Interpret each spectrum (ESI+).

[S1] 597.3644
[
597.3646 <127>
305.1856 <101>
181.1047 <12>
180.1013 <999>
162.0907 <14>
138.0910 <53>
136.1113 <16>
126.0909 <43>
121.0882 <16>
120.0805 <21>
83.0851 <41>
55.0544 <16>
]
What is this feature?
Likely Stercobilinogen, CCC1C(=O)NC(Cc2[nH]c(Cc3[nH]c(CC4NC(=O)C(C)C4CC)c(C)c3CCC(=O)O)c(CCC(=O)O)c2C)C1C (C33H48N4O6, [M+H]+). Elutes at 6.2 min.
Peak formulas, by exact mass: 597.3646 = C33H49N4O6+ (precursor); 305.1856 = C17H25N2O3+; 180.1013 = C10H14NO2+; 138.0910 = C8H12NO+; 126.0909 = C7H12NO+; 83.0851 = C6H11+
Chance of each structure for C33H48N4O6 [M+H]+: Stercobilinogen, CCC1C(=O)NC(Cc2[nH]c(Cc3[nH]c(CC4NC(=O)C(C)C4CC)c(C)c3CCC(=O)O)c(CCC(=O)O)c2C)C1C, p=0.76; none of these, p=0.24

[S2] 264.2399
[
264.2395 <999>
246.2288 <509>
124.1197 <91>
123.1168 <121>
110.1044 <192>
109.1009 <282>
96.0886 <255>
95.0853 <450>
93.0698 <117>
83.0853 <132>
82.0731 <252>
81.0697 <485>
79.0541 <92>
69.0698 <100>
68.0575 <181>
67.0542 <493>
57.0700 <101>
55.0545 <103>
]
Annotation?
Ion formula C18H31O+; adduct and structure open. Class: Fatty Acyls. What was isolated is the M+1 isotope of that ion. Elutes at 8.4 min.

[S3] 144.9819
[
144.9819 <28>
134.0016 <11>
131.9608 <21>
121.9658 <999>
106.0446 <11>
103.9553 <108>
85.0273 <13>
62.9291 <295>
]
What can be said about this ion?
Likely inorganic or metal-containing ion. Elutes at 7.1 min.

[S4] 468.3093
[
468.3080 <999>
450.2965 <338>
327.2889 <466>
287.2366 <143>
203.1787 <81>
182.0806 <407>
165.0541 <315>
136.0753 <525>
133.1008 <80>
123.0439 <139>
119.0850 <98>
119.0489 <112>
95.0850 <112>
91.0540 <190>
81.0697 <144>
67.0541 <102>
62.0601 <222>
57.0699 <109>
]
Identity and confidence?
Tentatively the lipid FA 20:4 amide of tyrosine (C29H41NO4, [M+H]+). Elutes at 8.0 min.
Peak formulas, by exact mass: 468.3080 = C29H42NO4+ (precursor); 287.2366 = C20H31O+; 203.1787 = C15H23+; 182.0806 = C9H12NO3+; 165.0541 = C9H9O3+; 136.0753 = C8H10NO+; 133.1008 = C10H13+; 123.0439 = C7H7O2+; 119.0850 = C9H11+; 119.0489 = C8H7O+; 95.0850 = C7H11+; 91.0540 = C7H7+; 81.0697 = C6H9+; 67.0541 = C5H7+; 62.0601 = C2H8NO+; 57.0699 = C4H9+

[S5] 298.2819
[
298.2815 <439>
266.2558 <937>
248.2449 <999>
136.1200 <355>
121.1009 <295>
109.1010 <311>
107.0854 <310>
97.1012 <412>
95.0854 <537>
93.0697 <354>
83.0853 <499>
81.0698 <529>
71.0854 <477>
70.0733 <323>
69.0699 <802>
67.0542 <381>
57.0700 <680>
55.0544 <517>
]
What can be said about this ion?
Precursor loses CH4O to 266.2558. Fragments with one fitting formula: 97.1012 C7H13+, 95.0854 C7H11+, 93.0697 C7H9+, 83.0853 C6H11+, 81.0698 C6H9+, 71.0854 C5H11+, 69.0699 C5H9+, 67.0542 C5H7+, 57.0700 C4H9+, 55.0544 C4H7+. Elutes at 2.5 min.

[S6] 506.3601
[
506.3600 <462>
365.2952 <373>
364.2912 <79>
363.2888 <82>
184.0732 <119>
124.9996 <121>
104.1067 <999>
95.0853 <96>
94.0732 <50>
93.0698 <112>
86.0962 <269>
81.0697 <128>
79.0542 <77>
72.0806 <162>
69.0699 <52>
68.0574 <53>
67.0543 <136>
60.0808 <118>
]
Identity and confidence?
C26H53NO6P+; most likely C26H52NO6P as [M+H]+. No structure assigned. Class: Glycerophospholipids. Elutes at 7.5 min.
Peak formulas, by exact mass: 506.3600 = C26H53NO6P+ (precursor); 363.2888 = C23H39O3+; 184.0732 = C5H15NO4P+; 124.9996 = C2H6O4P+; 104.1067 = C5H14NO+; 95.0853 = C7H11+; 93.0698 = C7H9+; 86.0962 = C5H12N+; 81.0697 = C6H9+; 79.0542 = C6H7+; 72.0806 = C4H10N+; 69.0699 = C5H9+; 67.0543 = C5H7+; 60.0808 = C3H10N+

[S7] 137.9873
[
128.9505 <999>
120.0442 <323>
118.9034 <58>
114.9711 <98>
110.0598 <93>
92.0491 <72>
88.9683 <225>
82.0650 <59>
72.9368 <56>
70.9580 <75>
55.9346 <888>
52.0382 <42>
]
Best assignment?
Likely inorganic or metal-containing ion. Elutes at 5.8 min.

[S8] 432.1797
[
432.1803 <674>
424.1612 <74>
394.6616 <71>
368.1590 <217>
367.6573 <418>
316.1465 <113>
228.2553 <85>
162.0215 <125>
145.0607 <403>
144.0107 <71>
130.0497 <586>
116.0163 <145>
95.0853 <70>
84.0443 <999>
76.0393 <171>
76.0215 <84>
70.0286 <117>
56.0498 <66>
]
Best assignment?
Fragments with one fitting formula: 145.0607 C5H9N2O3+, 130.0497 C5H8NO3+, 95.0853 C7H11+, 84.0443 C4H6NO+, 76.0393 C2H6NO2+, 70.0286 C3H4NO+, 56.0498 C3H6N+. Elutes at 5.4 min.

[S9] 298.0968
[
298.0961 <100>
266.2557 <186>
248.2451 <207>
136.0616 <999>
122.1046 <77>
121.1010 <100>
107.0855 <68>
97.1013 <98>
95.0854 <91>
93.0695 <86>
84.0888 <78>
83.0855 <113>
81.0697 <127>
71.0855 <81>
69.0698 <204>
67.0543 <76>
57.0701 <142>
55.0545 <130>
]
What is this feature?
[M+H]+ of C11H15N5O3S; best candidate, uncertain: 5'-methylthioadenosine, CSCC1OC(n2cnc3c(N)ncnc32)C(O)C1O. Elutes at 3.0 min.
Peak formulas, by exact mass: 298.0961 = C11H16N5O3S+ (precursor); 136.0616 = C5H6N5+; 107.0855 = C8H11+; 97.1013 = C7H13+; 95.0854 = C7H11+; 93.0695 = C7H9+; 83.0855 = C6H11+; 81.0697 = C6H9+; 71.0855 = C5H11+; 69.0698 = C5H9+; 67.0543 = C5H7+; 57.0701 = C4H9+; 55.0545 = C4H7+
Chance of each structure for C11H15N5O3S [M+H]+: 5'-methylthioadenosine, CSCC1OC(n2cnc3c(N)ncnc32)C(O)C1O, p=0.58; CSC1C(O)C(CO)OC1n1cnc2c(N)ncnc21, p=0.04; CC1(n2cnc3c(N)ncnc32)OC(CO)C(O)C1S, p=0.04; none of these, p=0.34

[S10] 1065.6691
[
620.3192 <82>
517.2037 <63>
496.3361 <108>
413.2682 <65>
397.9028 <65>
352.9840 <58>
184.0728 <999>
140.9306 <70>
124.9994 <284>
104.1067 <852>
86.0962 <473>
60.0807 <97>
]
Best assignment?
Fragments with one fitting formula: 104.1067 C5H14NO+, 86.0962 C5H12N+, 60.0807 C3H10N+. Elutes at 7.6 min.

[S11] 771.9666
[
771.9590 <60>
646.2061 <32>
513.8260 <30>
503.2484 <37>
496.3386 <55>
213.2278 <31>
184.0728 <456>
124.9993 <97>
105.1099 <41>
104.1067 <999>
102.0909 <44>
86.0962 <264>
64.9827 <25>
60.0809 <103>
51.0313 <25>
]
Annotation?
Fragments with one fitting formula: 104.1067 C5H14NO+, 86.0962 C5H12N+, 60.0809 C3H10N+. Elutes at 7.6 min.

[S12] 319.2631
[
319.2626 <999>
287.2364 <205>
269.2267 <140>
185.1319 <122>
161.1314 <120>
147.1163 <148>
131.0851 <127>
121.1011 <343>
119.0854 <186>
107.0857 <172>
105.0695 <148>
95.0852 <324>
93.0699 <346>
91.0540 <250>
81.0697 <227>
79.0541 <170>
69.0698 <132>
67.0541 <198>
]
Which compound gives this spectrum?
Tentatively the lipid FA 20:3;O methyl ester (C21H36O3, [M+H-H2O]+). Elutes at 3.8 min.
Peak formulas, by exact mass: 319.2626 = C21H35O2+ (precursor); 287.2364 = C20H31O+ (CH4O lost); 161.1314 = C12H17+; 147.1163 = C11H15+; 131.0851 = C10H11+; 121.1011 = C9H13+; 119.0854 = C9H11+; 107.0857 = C8H11+; 105.0695 = C8H9+; 95.0852 = C7H11+; 93.0699 = C7H9+; 91.0540 = C7H7+; 81.0697 = C6H9+; 79.0541 = C6H7+; 69.0698 = C5H9+; 67.0541 = C5H7+

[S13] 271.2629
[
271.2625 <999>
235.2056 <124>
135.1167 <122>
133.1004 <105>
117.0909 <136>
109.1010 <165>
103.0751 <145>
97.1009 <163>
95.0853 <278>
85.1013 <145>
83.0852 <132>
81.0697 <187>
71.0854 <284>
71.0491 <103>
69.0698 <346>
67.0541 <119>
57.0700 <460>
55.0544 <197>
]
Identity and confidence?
Fragments with one fitting formula: 117.0909 C6H13O2+, 103.0751 C5H11O2+, 97.1009 C7H13+, 85.1013 C6H13+, 83.0852 C6H11+, 71.0854 C5H11+, 71.0491 C4H7O+, 69.0698 C5H9+, 67.0541 C5H7+, 57.0700 C4H9+, 55.0544 C4H7+. Elutes at 3.5 min.

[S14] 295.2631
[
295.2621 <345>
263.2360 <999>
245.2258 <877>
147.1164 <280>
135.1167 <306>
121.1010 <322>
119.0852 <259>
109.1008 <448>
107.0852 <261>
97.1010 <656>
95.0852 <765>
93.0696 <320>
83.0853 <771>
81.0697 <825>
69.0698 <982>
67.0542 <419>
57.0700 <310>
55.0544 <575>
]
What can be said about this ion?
Tentatively the lipid FA 18:1;O methyl ester (C19H36O3, [M+H-H2O]+). Elutes at 4.1 min.
Peak formulas, by exact mass: 295.2621 = C19H35O2+ (precursor); 263.2360 = C18H31O+ (CH4O lost); 245.2258 = C18H29+ (CH6O2 lost); 147.1164 = C11H15+; 135.1167 = C10H15+; 121.1010 = C9H13+; 119.0852 = C9H11+; 109.1008 = C8H13+; 107.0852 = C8H11+; 97.1010 = C7H13+; 95.0852 = C7H11+; 93.0696 = C7H9+; 83.0853 = C6H11+; 81.0697 = C6H9+; 69.0698 = C5H9+; 67.0542 = C5H7+; 57.0700 = C4H9+; 55.0544 = C4H7+

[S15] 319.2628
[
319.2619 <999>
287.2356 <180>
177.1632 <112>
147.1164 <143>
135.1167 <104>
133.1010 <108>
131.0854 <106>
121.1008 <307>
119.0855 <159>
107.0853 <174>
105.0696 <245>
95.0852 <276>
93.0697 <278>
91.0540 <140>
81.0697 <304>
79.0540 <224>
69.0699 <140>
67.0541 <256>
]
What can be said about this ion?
Precursor loses CH4O to 287.2356. Fragments with one fitting formula: 147.1164 C11H15+, 135.1167 C10H15+, 133.1010 C10H13+, 131.0854 C10H11+, 121.1008 C9H13+, 119.0855 C9H11+, 107.0853 C8H11+, 105.0696 C8H9+, 95.0852 C7H11+, 93.0697 C7H9+, 91.0540 C7H7+, 81.0697 C6H9+, 79.0540 C6H7+, 69.0699 C5H9+, 67.0541 C5H7+. Elutes at 3.2 min.

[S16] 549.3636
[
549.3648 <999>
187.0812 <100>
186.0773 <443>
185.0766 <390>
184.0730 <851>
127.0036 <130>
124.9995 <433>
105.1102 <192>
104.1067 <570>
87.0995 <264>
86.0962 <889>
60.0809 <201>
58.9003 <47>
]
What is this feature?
Fragments with one fitting formula: 104.1067 C5H14NO+, 86.0962 C5H12N+, 60.0809 C3H10N+. Elutes at 7.5 min.

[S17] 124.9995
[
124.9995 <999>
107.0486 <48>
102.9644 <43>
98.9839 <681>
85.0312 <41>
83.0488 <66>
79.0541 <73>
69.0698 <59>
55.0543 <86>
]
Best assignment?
Likely inorganic or metal-containing ion. A better scan would help confirm this. Elutes at 7.2 min.

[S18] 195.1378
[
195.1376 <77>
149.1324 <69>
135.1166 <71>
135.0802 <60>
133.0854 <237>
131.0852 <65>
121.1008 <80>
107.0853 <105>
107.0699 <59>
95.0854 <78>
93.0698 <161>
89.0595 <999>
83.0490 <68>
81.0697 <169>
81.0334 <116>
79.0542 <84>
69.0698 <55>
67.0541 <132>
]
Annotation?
C12H19O2+; most likely C12H18O2 as [M+H]+. No structure assigned. Elutes at 2.7 min.
Peak formulas, by exact mass: 195.1376 = C12H19O2+ (precursor); 149.1324 = C11H17+ (CH2O2 lost); 135.1166 = C10H15+ (C2H4O2 lost); 135.0802 = C9H11O+ (C3H8O lost); 131.0852 = C10H11+ (C2H8O2 lost); 121.1008 = C9H13+ (C3H6O2 lost); 107.0853 = C8H11+ (C4H8O2 lost); 95.0854 = C7H11+; 93.0698 = C7H9+; 83.0490 = C5H7O+; 81.0697 = C6H9+; 81.0334 = C5H5O+; 79.0542 = C6H7+; 69.0698 = C5H9+; 67.0541 = C5H7+

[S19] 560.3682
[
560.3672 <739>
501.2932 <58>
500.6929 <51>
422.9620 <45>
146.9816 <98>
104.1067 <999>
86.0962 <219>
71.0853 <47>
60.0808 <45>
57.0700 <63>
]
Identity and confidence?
Probably LPC 19:0, C27H56NO7P, as [M+Na]+. Elutes at 8.5 min.
Peak formulas, by exact mass: 560.3672 = C27H56NNaO7P+ (precursor); 501.2932 = C24H47NaO7P+ (C3H9N lost); 146.9816 = C2H5NaO4P+; 104.1067 = C5H14NO+; 86.0962 = C5H12N+; 71.0853 = C5H11+; 60.0808 = C3H10N+; 57.0700 = C4H9+

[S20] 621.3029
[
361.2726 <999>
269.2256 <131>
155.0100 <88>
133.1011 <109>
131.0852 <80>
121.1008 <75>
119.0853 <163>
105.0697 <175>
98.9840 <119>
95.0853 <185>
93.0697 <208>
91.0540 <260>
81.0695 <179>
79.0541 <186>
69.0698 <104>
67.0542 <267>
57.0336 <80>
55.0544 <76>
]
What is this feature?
Tentatively the lipid LPI 20:4 (C29H49O12P, [M+H]+). Elutes at 8.4 min.
Peak formulas, by exact mass: 361.2726 = C23H37O3+; 269.2256 = C20H29+; 155.0100 = C3H8O5P+; 133.1011 = C10H13+; 131.0852 = C10H11+; 121.1008 = C9H13+; 119.0853 = C9H11+; 105.0697 = C8H9+; 98.9840 = H4O4P+; 95.0853 = C7H11+; 93.0697 = C7H9+; 91.0540 = C7H7+; 81.0695 = C6H9+; 79.0541 = C6H7+; 69.0698 = C5H9+; 67.0542 = C5H7+; 57.0336 = C3H5O+; 55.0544 = C4H7+

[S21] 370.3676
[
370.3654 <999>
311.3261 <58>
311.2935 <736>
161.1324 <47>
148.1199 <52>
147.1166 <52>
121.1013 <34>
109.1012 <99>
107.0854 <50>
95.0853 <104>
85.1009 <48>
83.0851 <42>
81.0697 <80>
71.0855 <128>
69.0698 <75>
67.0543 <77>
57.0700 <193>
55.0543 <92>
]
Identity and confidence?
Likely Choline stearate, CCCCCCCCCCCCCCCCCC(=O)OCC[N+](C)(C)C or a close isomer (C23H48NO2, [M]+). Class: Organonitrogen compounds. Elutes at 7.7 min.
Peak formulas, by exact mass: 370.3654 = C23H48NO2+ (precursor); 311.2935 = C20H39O2+ (C3H9N lost); 161.1324 = C12H17+; 147.1166 = C11H15+; 121.1013 = C9H13+; 109.1012 = C8H13+; 107.0854 = C8H11+; 95.0853 = C7H11+; 85.1009 = C6H13+; 83.0851 = C6H11+; 81.0697 = C6H9+; 71.0855 = C5H11+; 69.0698 = C5H9+; 67.0543 = C5H7+; 57.0700 = C4H9+; 55.0543 = C4H7+
Chance of each structure for C23H48NO2 [M]+: Choline stearate, CCCCCCCCCCCCCCCCCC(=O)OCC[N+](C)(C)C, p=0.75; none of these, p=0.25

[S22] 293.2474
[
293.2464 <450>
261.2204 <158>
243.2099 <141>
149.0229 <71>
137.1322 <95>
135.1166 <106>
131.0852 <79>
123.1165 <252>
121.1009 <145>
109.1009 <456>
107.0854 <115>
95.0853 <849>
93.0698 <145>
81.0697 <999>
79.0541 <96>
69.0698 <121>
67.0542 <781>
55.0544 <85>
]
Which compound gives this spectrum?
Tentatively the lipid FA 18:3 methyl ester (C19H32O2, [M+H]+). Elutes at 2.5 min.
Peak formulas, by exact mass: 293.2464 = C19H33O2+ (precursor); 261.2204 = C18H29O+ (CH4O lost); 243.2099 = C18H27+ (CH6O2 lost); 137.1322 = C10H17+; 135.1166 = C10H15+; 131.0852 = C10H11+; 123.1165 = C9H15+; 121.1009 = C9H13+; 109.1009 = C8H13+; 107.0854 = C8H11+; 95.0853 = C7H11+; 93.0698 = C7H9+; 81.0697 = C6H9+; 79.0541 = C6H7+; 69.0698 = C5H9+; 67.0542 = C5H7+; 55.0544 = C4H7+

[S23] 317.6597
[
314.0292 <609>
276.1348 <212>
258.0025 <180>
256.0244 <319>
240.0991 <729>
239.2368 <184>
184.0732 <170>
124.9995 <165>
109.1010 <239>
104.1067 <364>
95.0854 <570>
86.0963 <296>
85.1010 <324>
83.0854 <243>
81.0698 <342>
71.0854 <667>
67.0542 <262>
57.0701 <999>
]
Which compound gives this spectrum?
Fragments with one fitting formula: 109.1010 C8H13+, 104.1067 C5H14NO+, 95.0854 C7H11+, 86.0963 C5H12N+, 85.1010 C6H13+, 83.0854 C6H11+, 81.0698 C6H9+, 71.0854 C5H11+, 67.0542 C5H7+, 57.0701 C4H9+. Elutes at 7.6 min.

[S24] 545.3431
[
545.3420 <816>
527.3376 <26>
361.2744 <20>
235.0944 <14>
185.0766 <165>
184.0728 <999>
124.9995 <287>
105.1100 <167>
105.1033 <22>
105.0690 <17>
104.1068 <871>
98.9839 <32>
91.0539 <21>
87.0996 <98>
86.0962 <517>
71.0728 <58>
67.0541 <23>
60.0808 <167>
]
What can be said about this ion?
Tentatively the lipid LPC 20:4 (C28H50NO7P, [M+H]+). What was isolated is the M+1 isotope of that ion. Elutes at 7.4 min.

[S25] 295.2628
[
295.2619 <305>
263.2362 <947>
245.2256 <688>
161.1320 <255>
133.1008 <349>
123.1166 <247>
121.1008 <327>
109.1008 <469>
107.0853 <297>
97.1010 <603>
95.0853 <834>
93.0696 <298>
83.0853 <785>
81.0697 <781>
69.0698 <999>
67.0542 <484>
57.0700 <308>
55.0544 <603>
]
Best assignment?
Tentatively the lipid FA 18:1;O methyl ester (C19H36O3, [M+H-H2O]+). Elutes at 3.1 min.
Peak formulas, by exact mass: 295.2619 = C19H35O2+ (precursor); 263.2362 = C18H31O+ (CH4O lost); 245.2256 = C18H29+ (CH6O2 lost); 161.1320 = C12H17+; 133.1008 = C10H13+; 123.1166 = C9H15+; 121.1008 = C9H13+; 109.1008 = C8H13+; 107.0853 = C8H11+; 97.1010 = C7H13+; 95.0853 = C7H11+; 93.0696 = C7H9+; 83.0853 = C6H11+; 81.0697 = C6H9+; 69.0698 = C5H9+; 67.0542 = C5H7+; 57.0700 = C4H9+; 55.0544 = C4H7+

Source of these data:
Source: Mus musculus
Mass spectrometer: Q Exactive
Study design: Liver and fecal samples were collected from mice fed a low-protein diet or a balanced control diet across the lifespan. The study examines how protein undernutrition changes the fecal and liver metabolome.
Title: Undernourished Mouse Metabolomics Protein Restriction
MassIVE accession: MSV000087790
